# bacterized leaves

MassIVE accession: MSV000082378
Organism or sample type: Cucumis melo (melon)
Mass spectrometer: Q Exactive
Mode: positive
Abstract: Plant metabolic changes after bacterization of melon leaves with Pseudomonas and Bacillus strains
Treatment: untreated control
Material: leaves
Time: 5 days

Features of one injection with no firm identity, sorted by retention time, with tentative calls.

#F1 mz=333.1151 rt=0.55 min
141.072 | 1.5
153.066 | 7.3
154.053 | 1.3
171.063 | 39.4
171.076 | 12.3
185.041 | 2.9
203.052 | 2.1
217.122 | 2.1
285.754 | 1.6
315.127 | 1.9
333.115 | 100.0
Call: Losses from the precursor: C6H10O5 to 171.063. Fragments with one fitting formula: 171.076 C7H11N2O3+, 153.066 C7H9N2O2+.

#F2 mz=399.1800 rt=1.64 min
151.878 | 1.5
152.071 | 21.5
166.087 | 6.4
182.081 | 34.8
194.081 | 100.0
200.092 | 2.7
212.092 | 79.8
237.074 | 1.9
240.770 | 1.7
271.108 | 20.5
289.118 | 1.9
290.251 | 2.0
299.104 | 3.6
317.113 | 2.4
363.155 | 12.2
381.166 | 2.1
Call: Fragments with one fitting formula: 166.087 C9H12NO2+, 152.071 C8H10NO2+.

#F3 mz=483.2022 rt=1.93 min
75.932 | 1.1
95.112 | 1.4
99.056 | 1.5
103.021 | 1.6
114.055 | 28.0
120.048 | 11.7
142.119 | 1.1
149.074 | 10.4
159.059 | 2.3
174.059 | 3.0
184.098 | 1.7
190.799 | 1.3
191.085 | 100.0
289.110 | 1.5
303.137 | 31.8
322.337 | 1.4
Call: Losses from the precursor: C6H12O6 to 303.137. Fragments with one fitting formula: 114.055 C5H8NO2+.

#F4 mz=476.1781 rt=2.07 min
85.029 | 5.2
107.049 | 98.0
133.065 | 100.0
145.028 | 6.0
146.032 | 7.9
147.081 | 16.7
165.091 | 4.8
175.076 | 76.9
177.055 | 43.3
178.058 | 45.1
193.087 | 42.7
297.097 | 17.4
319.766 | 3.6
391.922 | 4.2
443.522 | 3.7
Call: Tentative composition C20H30NO12+.
Fragment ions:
- 297.097 C14H17O7+
- 193.087 C11H13O3+
- 177.055 C10H9O3+
- 175.076 C11H11O2+
- 165.091 C10H13O2+
- 147.081 C10H11O+
- 145.028 C9H5O2+
- 133.065 C9H9O+
- 107.049 C7H7O+
- 85.029 C4H5O2+

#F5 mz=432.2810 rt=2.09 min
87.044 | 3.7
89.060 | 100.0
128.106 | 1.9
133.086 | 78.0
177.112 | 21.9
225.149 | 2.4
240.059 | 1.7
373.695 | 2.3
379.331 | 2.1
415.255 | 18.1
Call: [M+NH4]+ of C18H38O10, probably Nonaethylene glycol, OCCOCCOCCOCCOCCOCCOCCOCCOCCO. Likely class: Organooxygen compounds.
Chance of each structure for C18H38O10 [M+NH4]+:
- 88% Nonaethylene glycol, OCCOCCOCCOCCOCCOCCOCCOCCOCCO
- 12% other
Fragment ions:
- 415.255 C18H39O10+ loss of NH3
- 177.112 C8H17O4+ from *CCOCCOCCOCCO
- 133.086 C6H13O3+ from *CCOCCOCCO
- 89.060 C4H9O2+ from *CCOCCO

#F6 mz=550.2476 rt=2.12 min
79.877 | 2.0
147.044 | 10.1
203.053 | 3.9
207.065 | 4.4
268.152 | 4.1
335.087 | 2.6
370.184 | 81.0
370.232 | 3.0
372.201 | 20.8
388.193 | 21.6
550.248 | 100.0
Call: Likely formula C22H41NO13 ([M+Na]+, ion C22H41NNaO13+). This scan alone may not settle the call.
Fragment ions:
- 550.248 C22H41NNaO13+ (precursor)
- 388.193 C16H31NNaO8+
- 370.184 C16H29NNaO7+
- 268.152 C12H23NNaO4+
- 207.065 C11H11O4+
- 203.053 C6H12NaO6+
- 147.044 C9H7O2+

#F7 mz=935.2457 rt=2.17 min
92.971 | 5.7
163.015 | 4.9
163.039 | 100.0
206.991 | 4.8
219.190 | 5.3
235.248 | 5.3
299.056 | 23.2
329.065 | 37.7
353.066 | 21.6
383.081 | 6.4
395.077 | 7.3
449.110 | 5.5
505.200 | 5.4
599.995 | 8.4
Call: Likely formula C42H46O24 ([M+H]+, ion C42H47O24+). Likely class: Flavonoids.
Fragment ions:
- 505.200 C33H29O5+
- 449.110 C21H21O11+
- 395.077 C21H15O8+
- 383.081 C13H19O13+
- 353.066 C19H13O7+
- 329.065 C17H13O7+
- 299.056 C16H11O6+
- 163.039 C9H7O3+

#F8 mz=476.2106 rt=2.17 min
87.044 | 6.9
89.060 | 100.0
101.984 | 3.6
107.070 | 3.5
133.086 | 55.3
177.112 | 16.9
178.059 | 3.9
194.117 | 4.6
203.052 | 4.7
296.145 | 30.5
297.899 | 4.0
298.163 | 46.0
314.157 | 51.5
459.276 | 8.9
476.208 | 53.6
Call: Losses from the precursor: C6H10O5 to 314.157. Fragments with one fitting formula: 133.086 C6H13O3+, 89.060 C4H9O2+, 87.044 C4H7O2+.

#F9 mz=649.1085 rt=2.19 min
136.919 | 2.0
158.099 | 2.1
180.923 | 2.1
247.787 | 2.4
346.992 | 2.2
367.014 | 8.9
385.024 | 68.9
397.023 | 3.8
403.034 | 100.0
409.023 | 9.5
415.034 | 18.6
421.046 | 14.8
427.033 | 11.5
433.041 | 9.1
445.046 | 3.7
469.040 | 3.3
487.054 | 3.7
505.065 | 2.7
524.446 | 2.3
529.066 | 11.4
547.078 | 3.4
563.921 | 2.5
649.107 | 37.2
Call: Unknown.

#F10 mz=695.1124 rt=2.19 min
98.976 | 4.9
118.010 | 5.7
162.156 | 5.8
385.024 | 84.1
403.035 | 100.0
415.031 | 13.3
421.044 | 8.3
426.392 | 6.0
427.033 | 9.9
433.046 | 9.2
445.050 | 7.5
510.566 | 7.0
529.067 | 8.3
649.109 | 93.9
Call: Ranked ion formulas (unconfirmed): C24H34NaO18P2+ (score 0.32, explains 87%).

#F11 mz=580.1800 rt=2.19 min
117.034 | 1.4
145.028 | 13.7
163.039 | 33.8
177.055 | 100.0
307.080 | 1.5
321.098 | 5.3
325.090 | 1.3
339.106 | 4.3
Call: Ranked ion formulas (unconfirmed): C28H31NNaO11+ (score 0.62, explains 100%). If right, neutral C28H31NO11, [M+Na]+. Under C28H31NNaO11+: main product ions: 321.098 C16H17O7+, 177.055 C10H9O3+, 163.039 C9H7O3+, 145.028 C9H5O2+.

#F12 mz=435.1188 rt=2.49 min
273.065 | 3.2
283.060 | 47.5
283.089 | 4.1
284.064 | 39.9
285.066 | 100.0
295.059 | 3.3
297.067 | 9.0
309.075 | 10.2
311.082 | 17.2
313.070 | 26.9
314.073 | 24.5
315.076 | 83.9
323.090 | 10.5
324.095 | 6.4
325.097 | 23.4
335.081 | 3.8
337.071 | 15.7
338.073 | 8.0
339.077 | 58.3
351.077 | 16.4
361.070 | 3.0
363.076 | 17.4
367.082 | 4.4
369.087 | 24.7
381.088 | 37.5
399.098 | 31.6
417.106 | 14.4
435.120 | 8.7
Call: Ranked ion formulas (unconfirmed): C15H23N4O9S+ (score 0.52, explains 93%). If right, neutral C15H22N4O9S, [M+H]+. Under C15H23N4O9S+: fragments: 417.106 C15H21N4O8S+, 399.098 C15H19N4O7S+, 381.088 C15H17N4O6S+, 369.087 C14H17N4O6S+, 367.082 C12H19N2O9S+, 351.077 C14H15N4O5S+, 339.077 C13H15N4O5S+, 337.071 C11H17N2O8S+, 325.097 C13H17N4O4S+, 323.090 C11H19N2O7S+, 315.076 C11H15N4O5S+, 313.070 C9H17N2O8S+, 311.082 C12H15N4O4S+, 309.075 C10H17N2O7S+, 297.067 C7H13N4O9+, 285.066 C10H13N4O4S+, 283.089 C7H15N4O8+, 283.060 C8H15N2O7S+. Losses from the precursor: 2 H2O to 399.098, 3 H2O to 381.088.

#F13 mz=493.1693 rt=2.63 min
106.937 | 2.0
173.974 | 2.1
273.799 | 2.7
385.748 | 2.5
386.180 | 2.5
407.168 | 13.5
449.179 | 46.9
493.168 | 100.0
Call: Likely formula C22H30O11 ([M+Na]+, ion C22H30NaO11+). This scan alone may not settle the call.
Fragment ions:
- 493.168 C22H30NaO11+ (precursor)
- 449.179 C21H30NaO9+ loss of CO2
- 407.168 C19H28NaO8+ loss of C3H2O3

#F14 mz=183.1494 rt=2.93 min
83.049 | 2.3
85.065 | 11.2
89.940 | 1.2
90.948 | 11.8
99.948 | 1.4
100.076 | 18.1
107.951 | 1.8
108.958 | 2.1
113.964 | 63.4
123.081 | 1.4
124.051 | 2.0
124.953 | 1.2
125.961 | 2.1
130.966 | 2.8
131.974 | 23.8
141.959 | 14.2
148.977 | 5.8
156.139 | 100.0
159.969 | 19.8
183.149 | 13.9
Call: Composition C10H19N2O+; not identified further. This scan alone may not settle the call.

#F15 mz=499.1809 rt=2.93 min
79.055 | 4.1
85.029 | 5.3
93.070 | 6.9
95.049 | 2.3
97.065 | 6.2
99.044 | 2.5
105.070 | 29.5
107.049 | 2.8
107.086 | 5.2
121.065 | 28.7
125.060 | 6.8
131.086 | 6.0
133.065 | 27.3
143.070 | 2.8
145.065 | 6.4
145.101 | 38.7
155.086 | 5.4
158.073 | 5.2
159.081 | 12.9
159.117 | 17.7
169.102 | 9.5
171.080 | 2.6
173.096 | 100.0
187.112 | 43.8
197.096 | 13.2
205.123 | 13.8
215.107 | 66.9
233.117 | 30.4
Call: Tentative composition C23H31O12+.
Fragment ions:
- 233.117 C14H17O3+
- 215.107 C14H15O2+
- 205.123 C13H17O2+
- 197.096 C14H13O+
- 187.112 C13H15O+
- 173.096 C12H13O+
- 169.102 C13H13+
- 159.117 C12H15+
- 159.081 C11H11O+
- 155.086 C12H11+
- 145.101 C11H13+
- 145.065 C10H9O+
- 133.065 C9H9O+
- 131.086 C10H11+
- 125.060 C7H9O2+
- 121.065 C8H9O+
- 107.086 C8H11+
- 105.070 C8H9+
- 97.065 C6H9O+
- 93.070 C7H9+
- 85.029 C4H5O2+
- 79.055 C6H7+

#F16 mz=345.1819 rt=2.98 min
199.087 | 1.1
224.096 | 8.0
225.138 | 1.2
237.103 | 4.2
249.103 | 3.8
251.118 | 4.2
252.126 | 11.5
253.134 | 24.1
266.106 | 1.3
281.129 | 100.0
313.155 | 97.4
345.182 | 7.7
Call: Likely formula C19H24N2O4 ([M+H]+, ion C19H25N2O4+).
Fragment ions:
- 345.182 C19H25N2O4+ (precursor)
- 313.155 C18H21N2O3+ loss of CH4O
- 281.129 C17H17N2O2+ loss of C2H8O2
- 253.134 C16H17N2O+ loss of C3H8O3
- 252.126 C16H16N2O+•
- 251.118 C16H15N2O+ loss of C3H10O3

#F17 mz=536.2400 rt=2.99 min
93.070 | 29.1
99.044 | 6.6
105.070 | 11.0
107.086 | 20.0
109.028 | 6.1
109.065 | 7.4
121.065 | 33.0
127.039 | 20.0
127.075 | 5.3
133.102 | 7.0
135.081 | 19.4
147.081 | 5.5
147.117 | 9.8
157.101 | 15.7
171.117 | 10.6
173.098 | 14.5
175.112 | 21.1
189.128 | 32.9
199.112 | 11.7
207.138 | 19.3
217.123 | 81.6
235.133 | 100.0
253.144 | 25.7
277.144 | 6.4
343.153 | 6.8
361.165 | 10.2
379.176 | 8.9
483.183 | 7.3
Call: Ranked ion formulas (unconfirmed): C29H34N3O7+ (score 0.30, explains 96%). Fragments with one fitting formula: 171.117 C13H15+, 157.101 C12H13+, 147.117 C11H15+, 135.081 C9H11O+, 133.102 C10H13+, 127.075 C7H11O2+, 127.039 C6H7O3+, 121.065 C8H9O+, 109.065 C7H9O+, 109.028 C6H5O2+, 107.086 C8H11+, 105.070 C8H9+, 99.044 C5H7O2+, 93.070 C7H9+.

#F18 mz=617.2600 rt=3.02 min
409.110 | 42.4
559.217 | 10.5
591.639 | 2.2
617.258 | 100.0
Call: Tentative composition C30H42NaO12+. This scan alone may not settle the call.
Fragment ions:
- 617.258 C30H42NaO12+ (precursor)
- 409.110 C17H22NaO10+

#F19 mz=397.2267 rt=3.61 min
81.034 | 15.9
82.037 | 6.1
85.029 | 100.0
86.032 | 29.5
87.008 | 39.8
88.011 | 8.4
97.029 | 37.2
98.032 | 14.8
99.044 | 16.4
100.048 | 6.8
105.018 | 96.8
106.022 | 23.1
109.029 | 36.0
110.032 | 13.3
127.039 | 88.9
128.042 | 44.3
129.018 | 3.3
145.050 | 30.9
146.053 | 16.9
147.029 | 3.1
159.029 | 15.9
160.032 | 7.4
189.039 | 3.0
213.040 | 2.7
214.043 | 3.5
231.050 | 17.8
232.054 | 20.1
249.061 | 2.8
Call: Likely formula C17H30O9 ([M+NH4]+, ion C17H34NO9+). The selected precursor is its M+1 isotope peak.
